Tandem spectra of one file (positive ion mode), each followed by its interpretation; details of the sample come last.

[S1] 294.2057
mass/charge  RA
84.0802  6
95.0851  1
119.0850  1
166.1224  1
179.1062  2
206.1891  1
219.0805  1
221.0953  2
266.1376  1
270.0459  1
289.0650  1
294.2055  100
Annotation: Ion C17H28NO3+, likely [M+H]+ of C17H27NO3; structure open. Estimated probability 0.86. tR 5.3 min.
Structure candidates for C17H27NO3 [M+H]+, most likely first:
0.13 CCCOCC1CC(CC#CCN2CCCCC2)C(=O)O1
0.03 1-(3,4-diethoxyphenyl)-3-pyrrolidin-1-ylpropan-1-ol, CCOc1ccc(C(O)CCN2CCCC2)cc1OCC
0.84 not listed

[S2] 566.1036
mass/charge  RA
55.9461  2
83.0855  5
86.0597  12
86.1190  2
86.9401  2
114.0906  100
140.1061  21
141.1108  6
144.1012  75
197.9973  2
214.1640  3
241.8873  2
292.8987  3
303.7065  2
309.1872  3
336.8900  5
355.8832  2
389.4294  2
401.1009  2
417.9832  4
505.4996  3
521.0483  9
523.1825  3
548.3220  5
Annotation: Small ions: 144.1012 C7H14NO2+, 140.1061 C8H14NO+, 114.0906 C6H12NO+, 86.0597 C4H8NO+, 83.0855 C6H11+. No formula scored well. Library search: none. tR 5.7 min.

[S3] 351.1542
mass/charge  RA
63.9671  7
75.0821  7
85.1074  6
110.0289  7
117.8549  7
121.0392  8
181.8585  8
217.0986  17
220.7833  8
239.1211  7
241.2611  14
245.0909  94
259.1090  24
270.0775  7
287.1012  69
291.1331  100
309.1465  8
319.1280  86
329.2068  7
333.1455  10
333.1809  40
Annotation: Neutral losses: CH4O to 319.1280, C2H4O2 to 291.1331. Assigned ions: 319.1280 C16H19N2O5+, 291.1331 C15H19N2O4+, 287.1012 C15H15N2O4+, 245.0909 C13H13N2O3+, 121.0392 C6H5N2O+. Tentative composition C17H23N2O6+. Estimated probability 0.81. tR 5.5 min.

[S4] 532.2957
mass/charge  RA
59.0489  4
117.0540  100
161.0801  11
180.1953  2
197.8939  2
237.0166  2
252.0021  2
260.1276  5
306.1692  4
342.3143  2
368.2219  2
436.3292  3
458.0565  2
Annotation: Small ions: 161.0801 C7H13O4+, 117.0540 C5H9O3+. No formula scored well. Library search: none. tR 5.2 min.

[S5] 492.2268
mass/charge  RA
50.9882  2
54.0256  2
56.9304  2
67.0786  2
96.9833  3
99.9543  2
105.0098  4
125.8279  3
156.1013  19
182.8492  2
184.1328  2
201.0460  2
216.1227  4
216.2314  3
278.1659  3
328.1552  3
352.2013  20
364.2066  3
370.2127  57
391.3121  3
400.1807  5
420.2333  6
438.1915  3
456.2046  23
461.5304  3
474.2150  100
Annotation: Neutral losses: H2O to 474.2150, 2 H2O to 456.2046. Small ions: 156.1013 C8H14NO2+. No formula scored well. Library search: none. tR 5.8 min.

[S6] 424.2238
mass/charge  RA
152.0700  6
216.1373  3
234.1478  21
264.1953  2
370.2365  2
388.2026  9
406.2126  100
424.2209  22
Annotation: Neutral losses: H2O to 406.2126. Ion C23H35ClNO4+, likely [M+H]+ of C23H34ClNO4; structure open. This scan alone may not settle the call. Estimated probability 0.84. tR 5.4 min.

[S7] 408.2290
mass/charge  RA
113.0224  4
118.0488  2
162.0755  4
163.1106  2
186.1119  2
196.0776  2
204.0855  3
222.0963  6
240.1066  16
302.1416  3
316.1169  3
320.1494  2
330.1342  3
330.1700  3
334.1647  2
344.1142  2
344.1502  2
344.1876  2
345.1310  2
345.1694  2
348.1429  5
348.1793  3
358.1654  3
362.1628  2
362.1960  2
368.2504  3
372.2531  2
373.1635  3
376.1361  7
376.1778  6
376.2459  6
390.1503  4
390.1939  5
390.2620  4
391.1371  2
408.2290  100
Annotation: Small ions: 162.0755 C6H12NO4+, 118.0488 C4H8NO3+, 113.0224 C5H5O3+. No formula scored well. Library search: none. tR 5.8 min.

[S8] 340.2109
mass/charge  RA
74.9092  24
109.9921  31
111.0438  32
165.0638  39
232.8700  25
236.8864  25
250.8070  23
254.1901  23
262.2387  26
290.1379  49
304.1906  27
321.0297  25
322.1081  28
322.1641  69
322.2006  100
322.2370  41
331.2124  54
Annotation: Neutral losses: H2O to 322.2006. Tentative composition C18H30NO5+. tR 5.7 min.

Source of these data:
Mass spectrometer: LTQ Orbitrap Elite
Run type: standard
Method: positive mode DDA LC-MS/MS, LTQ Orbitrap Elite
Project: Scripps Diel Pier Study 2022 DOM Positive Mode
